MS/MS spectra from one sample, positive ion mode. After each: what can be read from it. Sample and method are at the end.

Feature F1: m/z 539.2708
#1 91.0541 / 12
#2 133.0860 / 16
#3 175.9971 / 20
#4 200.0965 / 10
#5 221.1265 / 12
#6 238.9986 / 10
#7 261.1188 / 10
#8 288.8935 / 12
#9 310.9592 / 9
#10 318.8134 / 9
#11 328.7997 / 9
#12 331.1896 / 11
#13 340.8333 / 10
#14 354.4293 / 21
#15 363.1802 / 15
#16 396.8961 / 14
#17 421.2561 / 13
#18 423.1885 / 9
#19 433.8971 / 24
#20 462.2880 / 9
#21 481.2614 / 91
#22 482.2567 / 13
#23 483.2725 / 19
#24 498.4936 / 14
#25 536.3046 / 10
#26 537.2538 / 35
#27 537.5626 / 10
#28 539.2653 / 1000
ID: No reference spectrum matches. No confident formula. By mass alone: 133.0860 C6H13O3+, 91.0541 C7H7+. Retention 112 s.

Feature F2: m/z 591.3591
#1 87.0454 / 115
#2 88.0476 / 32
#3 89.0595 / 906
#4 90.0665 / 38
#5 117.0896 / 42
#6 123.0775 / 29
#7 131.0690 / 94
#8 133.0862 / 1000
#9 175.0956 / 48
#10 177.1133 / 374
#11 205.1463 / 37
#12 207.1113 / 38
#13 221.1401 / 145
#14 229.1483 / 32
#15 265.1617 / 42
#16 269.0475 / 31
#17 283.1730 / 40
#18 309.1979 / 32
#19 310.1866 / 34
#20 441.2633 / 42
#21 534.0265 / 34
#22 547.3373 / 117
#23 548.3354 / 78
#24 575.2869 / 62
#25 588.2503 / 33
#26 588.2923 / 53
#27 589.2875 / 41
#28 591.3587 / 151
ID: Likely HO-PEG13-OH, OCCOCCOCCOCCOCCOCCOCCOCCOCCOCCOCCOCCOCCO (C26H54O14, [M+H]+). Class: Organooxygen compounds. This scan alone may not settle the call. Retention 135 s.
Structure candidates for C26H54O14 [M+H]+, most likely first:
- 0.87 HO-PEG13-OH, OCCOCCOCCOCCOCCOCCOCCOCCOCCOCCOCCOCCOCCO
- 0.13 not listed
Peak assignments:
- 591.3587 precursor
- 283.1730 C12H27O7+ (piece *OCCOCCOCCOCCOCCOCCO)
- 175.0956 C8H15O4+
- 133.0862 C6H13O3+ (piece *CCOCCOCCO)
- 89.0595 C4H9O2+ (piece *CCOCCO)

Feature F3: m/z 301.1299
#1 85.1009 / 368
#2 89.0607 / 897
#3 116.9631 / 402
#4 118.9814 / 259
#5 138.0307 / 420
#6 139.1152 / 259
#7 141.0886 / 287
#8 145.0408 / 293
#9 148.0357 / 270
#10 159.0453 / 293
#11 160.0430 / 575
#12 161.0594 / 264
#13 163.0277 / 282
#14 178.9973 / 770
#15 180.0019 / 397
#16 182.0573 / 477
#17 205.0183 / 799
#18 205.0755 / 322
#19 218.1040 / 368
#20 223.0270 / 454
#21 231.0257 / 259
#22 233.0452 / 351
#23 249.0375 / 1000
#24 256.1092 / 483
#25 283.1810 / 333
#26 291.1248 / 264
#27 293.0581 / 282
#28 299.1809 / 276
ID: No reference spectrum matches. No confident formula. Mass differences fit CH3NO to 256.1092. By mass alone: 85.1009 C6H13+. Retention 136 s.

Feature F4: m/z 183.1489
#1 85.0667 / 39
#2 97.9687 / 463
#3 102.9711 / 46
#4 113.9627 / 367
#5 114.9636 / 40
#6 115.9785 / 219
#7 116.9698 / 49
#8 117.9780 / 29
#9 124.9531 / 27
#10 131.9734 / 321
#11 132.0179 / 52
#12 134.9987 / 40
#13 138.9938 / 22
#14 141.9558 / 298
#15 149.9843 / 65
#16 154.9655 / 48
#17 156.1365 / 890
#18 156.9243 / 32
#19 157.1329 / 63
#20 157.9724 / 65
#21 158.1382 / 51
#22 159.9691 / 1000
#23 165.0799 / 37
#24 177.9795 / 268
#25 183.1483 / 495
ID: Likely inorganic or metal-containing ion. This scan alone may not settle the call. Retention 125 s.

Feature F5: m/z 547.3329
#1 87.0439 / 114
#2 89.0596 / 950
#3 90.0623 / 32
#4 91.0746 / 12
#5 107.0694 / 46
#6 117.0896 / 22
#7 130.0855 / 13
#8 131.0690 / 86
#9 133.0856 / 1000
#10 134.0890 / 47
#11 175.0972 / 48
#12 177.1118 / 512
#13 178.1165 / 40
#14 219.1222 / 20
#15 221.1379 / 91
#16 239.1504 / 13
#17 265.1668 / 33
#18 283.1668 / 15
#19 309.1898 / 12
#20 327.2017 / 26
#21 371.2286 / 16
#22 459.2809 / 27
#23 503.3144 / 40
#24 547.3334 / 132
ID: Likely dodecaethylene glycol, OCCOCCOCCOCCOCCOCCOCCOCCOCCOCCOCCOCCO (C24H50O13, [M+H]+). Class: Organooxygen compounds. Retention 134 s.
Structure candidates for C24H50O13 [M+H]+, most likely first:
- 0.70 dodecaethylene glycol, OCCOCCOCCOCCOCCOCCOCCOCCOCCOCCOCCOCCO
- 0.30 not listed
Peak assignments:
- 547.3334 precursor
- 221.1379 C10H21O5+ (piece *CCOCCOCCOCCOCCO)
- 177.1118 C8H17O4+ (piece *CCOCCOCCOCCO)
- 175.0972 C8H15O4+
- 133.0856 C6H13O3+ (piece *CCOCCOCCO)
- 131.0690 C6H11O3+
- 107.0694 C4H11O3+ (piece *OCCOCCO)
- 89.0596 C4H9O2+ (piece *CCOCCO)
- 87.0439 C4H7O2+

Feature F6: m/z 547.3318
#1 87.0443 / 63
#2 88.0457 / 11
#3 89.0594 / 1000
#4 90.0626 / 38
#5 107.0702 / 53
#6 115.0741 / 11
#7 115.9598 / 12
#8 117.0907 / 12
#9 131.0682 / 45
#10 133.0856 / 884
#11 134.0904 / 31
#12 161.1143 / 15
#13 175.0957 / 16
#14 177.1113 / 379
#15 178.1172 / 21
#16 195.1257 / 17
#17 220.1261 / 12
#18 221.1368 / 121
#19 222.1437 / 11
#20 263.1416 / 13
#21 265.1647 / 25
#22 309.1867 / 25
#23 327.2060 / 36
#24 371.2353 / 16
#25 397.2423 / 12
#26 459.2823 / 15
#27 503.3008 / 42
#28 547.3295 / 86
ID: Likely dodecaethylene glycol, OCCOCCOCCOCCOCCOCCOCCOCCOCCOCCOCCOCCO (C24H50O13, [M+H]+). Class: Organooxygen compounds. Retention 133 s.
Structure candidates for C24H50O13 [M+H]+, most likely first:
- 0.70 dodecaethylene glycol, OCCOCCOCCOCCOCCOCCOCCOCCOCCOCCOCCOCCO
- 0.30 not listed
Peak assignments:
- 547.3295 precursor
- 221.1368 C10H21O5+ (piece *CCOCCOCCOCCOCCO)
- 177.1113 C8H17O4+ (piece *CCOCCOCCOCCO)
- 133.0856 C6H13O3+ (piece *CCOCCOCCO)
- 107.0702 C4H11O3+ (piece *OCCOCCO)
- 89.0594 C4H9O2+ (piece *CCOCCO)
- 87.0443 C4H7O2+

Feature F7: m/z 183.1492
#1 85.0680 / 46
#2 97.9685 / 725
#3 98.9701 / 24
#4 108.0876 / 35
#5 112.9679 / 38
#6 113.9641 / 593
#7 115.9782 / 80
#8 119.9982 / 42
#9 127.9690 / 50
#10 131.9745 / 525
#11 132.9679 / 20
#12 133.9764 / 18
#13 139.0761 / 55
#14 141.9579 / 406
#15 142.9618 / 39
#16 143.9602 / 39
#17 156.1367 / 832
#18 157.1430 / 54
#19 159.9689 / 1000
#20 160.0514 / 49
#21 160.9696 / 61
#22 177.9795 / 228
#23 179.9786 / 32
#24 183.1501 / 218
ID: Likely inorganic or metal-containing ion. This scan alone may not settle the call. Retention 126 s.

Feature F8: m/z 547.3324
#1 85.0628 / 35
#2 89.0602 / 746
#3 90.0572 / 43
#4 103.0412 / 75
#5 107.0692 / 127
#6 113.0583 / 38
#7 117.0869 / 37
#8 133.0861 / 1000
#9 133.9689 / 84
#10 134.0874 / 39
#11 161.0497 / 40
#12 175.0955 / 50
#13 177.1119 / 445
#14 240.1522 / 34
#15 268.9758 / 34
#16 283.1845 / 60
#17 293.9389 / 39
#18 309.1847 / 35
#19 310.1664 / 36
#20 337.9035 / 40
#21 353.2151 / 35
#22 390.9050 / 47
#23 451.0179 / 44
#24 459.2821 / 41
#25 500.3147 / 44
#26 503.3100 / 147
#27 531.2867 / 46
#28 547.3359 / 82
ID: Likely dodecaethylene glycol, OCCOCCOCCOCCOCCOCCOCCOCCOCCOCCOCCOCCO (C24H50O13, [M+H]+). Class: Organooxygen compounds. Retention 128 s.
Structure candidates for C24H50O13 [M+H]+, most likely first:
- 0.83 dodecaethylene glycol, OCCOCCOCCOCCOCCOCCOCCOCCOCCOCCOCCOCCO
- 0.07 OCCOCCOCCOCCOCCOCCCCOCCOCCOCCOCCOCCOO
- 0.10 not listed
Peak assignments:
- 547.3359 precursor
- 177.1119 C8H17O4+ (piece *CCOCCOCCOCCO)
- 175.0955 C8H15O4+
- 133.0861 C6H13O3+ (piece *CCOCCOCCO)
- 107.0692 C4H11O3+ (piece *OCCOCCO)
- 89.0602 C4H9O2+ (piece *CCOCCO)

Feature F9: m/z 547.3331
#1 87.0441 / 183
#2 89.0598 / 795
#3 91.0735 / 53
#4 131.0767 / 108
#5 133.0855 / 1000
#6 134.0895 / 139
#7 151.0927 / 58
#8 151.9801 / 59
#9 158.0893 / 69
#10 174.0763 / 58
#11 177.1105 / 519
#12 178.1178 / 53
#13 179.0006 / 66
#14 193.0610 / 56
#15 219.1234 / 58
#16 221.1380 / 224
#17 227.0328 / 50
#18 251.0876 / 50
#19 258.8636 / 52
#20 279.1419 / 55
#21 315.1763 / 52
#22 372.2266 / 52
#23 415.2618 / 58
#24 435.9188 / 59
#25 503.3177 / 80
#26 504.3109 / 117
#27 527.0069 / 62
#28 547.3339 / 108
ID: Likely dodecaethylene glycol, OCCOCCOCCOCCOCCOCCOCCOCCOCCOCCOCCOCCO (C24H50O13, [M+H]+). Class: Organooxygen compounds. Retention 127 s.
Structure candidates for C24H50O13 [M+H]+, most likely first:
- 0.83 dodecaethylene glycol, OCCOCCOCCOCCOCCOCCOCCOCCOCCOCCOCCOCCO
- 0.05 OCCOCCOCCOCCOCCOCCCCOCCOCCOCCOCCOCCOO
- 0.12 not listed
Peak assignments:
- 547.3339 precursor
- 279.1419 C12H23O7+
- 221.1380 C10H21O5+ (piece *CCOCCOCCOCCOCCO)
- 219.1234 C10H19O5+
- 133.0855 C6H13O3+ (piece *CCOCCOCCO)
- 89.0598 C4H9O2+ (piece *CCOCCO)
- 87.0441 C4H7O2+

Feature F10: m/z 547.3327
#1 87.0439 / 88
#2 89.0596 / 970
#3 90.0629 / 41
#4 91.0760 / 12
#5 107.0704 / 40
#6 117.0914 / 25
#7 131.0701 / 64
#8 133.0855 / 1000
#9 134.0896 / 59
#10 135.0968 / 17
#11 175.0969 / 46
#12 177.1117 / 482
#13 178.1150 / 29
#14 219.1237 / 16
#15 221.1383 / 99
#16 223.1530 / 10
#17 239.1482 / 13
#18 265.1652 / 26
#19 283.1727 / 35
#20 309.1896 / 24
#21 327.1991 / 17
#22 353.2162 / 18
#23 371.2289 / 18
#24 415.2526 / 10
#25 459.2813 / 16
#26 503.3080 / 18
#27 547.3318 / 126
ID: Likely dodecaethylene glycol, OCCOCCOCCOCCOCCOCCOCCOCCOCCOCCOCCOCCO (C24H50O13, [M+H]+). Class: Organooxygen compounds. Retention 135 s.
Structure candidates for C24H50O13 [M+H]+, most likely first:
- 0.71 dodecaethylene glycol, OCCOCCOCCOCCOCCOCCOCCOCCOCCOCCOCCOCCO
- 0.29 not listed
Peak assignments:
- 547.3318 precursor
- 221.1383 C10H21O5+ (piece *CCOCCOCCOCCOCCO)
- 177.1117 C8H17O4+ (piece *CCOCCOCCOCCO)
- 175.0969 C8H15O4+
- 133.0855 C6H13O3+ (piece *CCOCCOCCO)
- 131.0701 C6H11O3+
- 107.0704 C4H11O3+ (piece *OCCOCCO)
- 89.0596 C4H9O2+ (piece *CCOCCO)
- 87.0439 C4H7O2+

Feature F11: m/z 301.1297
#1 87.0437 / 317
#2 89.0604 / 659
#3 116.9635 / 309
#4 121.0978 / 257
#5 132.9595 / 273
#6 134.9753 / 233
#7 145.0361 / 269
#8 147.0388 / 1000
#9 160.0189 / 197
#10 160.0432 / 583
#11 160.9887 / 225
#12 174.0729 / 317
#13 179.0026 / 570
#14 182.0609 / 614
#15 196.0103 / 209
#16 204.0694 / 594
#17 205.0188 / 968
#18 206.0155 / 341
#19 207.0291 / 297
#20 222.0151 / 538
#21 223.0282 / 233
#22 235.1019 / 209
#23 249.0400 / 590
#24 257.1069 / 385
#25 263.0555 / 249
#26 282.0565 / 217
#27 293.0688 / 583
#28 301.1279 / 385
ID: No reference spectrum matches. No confident formula. By mass alone: 89.0604 C4H9O2+, 87.0437 C4H7O2+. Retention 135 s.

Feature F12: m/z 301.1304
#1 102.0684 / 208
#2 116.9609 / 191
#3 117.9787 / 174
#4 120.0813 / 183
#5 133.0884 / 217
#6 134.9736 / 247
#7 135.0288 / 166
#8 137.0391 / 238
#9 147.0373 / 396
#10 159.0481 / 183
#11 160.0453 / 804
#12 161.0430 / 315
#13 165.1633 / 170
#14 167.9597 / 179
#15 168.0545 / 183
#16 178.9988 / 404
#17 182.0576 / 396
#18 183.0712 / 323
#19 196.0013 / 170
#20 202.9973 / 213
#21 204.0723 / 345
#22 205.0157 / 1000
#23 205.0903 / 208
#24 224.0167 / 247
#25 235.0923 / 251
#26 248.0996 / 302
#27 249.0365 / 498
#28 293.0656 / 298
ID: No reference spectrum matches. No confident formula. By mass alone: 165.1633 C12H21+, 120.0813 C8H10N+. Retention 134 s.

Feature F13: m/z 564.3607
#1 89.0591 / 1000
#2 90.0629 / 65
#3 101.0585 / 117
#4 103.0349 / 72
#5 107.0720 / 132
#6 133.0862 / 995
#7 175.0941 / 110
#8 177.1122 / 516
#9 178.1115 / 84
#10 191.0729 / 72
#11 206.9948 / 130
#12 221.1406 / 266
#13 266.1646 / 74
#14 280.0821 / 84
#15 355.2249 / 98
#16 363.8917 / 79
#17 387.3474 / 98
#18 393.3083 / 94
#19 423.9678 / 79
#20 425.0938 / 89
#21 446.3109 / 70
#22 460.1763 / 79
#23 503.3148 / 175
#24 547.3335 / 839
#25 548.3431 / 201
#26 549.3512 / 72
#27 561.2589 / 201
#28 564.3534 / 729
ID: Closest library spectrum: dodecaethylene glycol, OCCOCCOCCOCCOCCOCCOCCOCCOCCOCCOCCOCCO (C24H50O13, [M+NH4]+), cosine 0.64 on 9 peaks; too weak to name it. No confident formula. Mass differences fit NH3 to 547.3335. By mass alone: 133.0862 C6H13O3+, 89.0591 C4H9O2+. Retention 127 s.

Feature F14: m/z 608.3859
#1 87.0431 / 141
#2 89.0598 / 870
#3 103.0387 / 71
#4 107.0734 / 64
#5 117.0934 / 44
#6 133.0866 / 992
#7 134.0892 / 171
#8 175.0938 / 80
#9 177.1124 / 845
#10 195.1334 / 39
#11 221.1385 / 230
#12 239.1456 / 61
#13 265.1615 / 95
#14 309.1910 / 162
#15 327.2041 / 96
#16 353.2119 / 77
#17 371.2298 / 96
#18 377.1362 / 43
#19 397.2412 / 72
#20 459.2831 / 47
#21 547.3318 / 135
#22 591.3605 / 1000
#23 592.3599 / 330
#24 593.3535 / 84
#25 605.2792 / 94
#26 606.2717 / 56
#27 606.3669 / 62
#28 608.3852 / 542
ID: Likely HO-PEG13-OH, OCCOCCOCCOCCOCCOCCOCCOCCOCCOCCOCCOCCOCCO (C26H54O14, [M+NH4]+). Class: Organooxygen compounds. Retention 137 s.
Structure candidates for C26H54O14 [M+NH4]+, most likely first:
- 0.85 HO-PEG13-OH, OCCOCCOCCOCCOCCOCCOCCOCCOCCOCCOCCOCCOCCO
- 0.15 not listed
Peak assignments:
- 608.3852 precursor
- 591.3605 C26H55O14+
- 547.3318 C24H51O13+ (piece *OCCOCCOCCOCCOCCOCCOCCOCCOCCOCCOCCOCCO)
- 309.1910 C14H29O7+ (piece *CCOCCOCCOCCOCCOCCOCCO)
- 221.1385 C10H21O5+ (piece *CCOCCOCCOCCOCCO)
- 177.1124 C8H17O4+ (piece *CCOCCOCCOCCO)
- 133.0866 C6H13O3+ (piece *CCOCCOCCO)
- 103.0387 C4H7O3+
- 89.0598 C4H9O2+ (piece *CCOCCO)
- 87.0431 C4H7O2+

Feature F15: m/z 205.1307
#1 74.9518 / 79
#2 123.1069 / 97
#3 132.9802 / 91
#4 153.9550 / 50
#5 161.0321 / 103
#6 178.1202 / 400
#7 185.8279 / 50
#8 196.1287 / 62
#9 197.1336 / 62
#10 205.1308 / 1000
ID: Ion formula probably C10H18N2NaO+. This scan alone may not settle the call. Retention 124 s.

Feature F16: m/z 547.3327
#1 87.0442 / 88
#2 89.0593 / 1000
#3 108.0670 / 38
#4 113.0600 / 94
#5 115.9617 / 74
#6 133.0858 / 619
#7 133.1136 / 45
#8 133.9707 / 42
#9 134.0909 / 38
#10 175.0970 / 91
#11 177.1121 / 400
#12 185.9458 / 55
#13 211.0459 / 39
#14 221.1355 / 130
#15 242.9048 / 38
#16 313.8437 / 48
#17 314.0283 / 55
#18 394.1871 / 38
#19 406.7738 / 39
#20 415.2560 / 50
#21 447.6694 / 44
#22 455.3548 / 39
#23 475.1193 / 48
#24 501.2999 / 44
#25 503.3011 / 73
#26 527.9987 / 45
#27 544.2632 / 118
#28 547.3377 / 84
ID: Likely dodecaethylene glycol, OCCOCCOCCOCCOCCOCCOCCOCCOCCOCCOCCOCCO (C24H50O13, [M+H]+). Class: Organooxygen compounds. Retention 126 s.
Structure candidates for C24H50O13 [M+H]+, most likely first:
- 0.83 dodecaethylene glycol, OCCOCCOCCOCCOCCOCCOCCOCCOCCOCCOCCOCCO
- 0.04 OCCOCCOCCOCCOCCOCCCCOCCOCCOCCOCCOCCOO
- 0.13 not listed
Peak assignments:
- 547.3377 precursor
- 177.1121 C8H17O4+ (piece *CCOCCOCCOCCO)
- 175.0970 C8H15O4+
- 133.0858 C6H13O3+ (piece *CCOCCOCCO)
- 113.0600 C6H9O2+
- 89.0593 C4H9O2+ (piece *CCOCCO)
- 87.0442 C4H7O2+

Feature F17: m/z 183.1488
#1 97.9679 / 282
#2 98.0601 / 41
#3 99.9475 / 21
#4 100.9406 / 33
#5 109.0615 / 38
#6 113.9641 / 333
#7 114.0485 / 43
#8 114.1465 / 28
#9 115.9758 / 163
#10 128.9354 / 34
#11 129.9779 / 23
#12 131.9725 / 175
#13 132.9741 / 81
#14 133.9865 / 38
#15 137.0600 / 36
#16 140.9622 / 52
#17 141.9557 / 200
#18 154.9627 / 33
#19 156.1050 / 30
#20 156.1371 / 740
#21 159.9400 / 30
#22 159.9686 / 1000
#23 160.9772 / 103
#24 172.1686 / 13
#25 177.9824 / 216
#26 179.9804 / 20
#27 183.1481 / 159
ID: Ion C10H19N2O+, likely [M+H]+ of C10H18N2O; structure open. Much of the strong signal is not assigned to this ion. Retention 127 s.

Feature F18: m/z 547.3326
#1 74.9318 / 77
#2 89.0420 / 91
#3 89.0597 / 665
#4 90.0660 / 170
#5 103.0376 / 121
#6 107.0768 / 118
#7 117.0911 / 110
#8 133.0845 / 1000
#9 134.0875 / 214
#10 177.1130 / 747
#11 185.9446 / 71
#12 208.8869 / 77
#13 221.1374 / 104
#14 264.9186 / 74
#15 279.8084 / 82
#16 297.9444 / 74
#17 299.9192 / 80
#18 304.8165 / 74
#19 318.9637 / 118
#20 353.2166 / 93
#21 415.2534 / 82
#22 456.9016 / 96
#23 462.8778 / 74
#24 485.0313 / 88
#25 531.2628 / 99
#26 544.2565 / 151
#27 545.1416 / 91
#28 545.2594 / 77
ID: Composition C24H51O13+; not identified further. Retention 125 s.

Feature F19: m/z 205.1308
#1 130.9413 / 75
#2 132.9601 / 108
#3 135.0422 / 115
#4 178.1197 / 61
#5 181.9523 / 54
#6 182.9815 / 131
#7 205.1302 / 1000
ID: Composition C10H18N2NaO+; not identified further. This ion alone may not settle the call. Retention 125 s.

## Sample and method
Organism or sample type: Homo sapiens
MS platform: maXis
Material: feces (swab extract)
Extract: 90% ethanol-water
Project: AMG Veg 500 09222016
Accession: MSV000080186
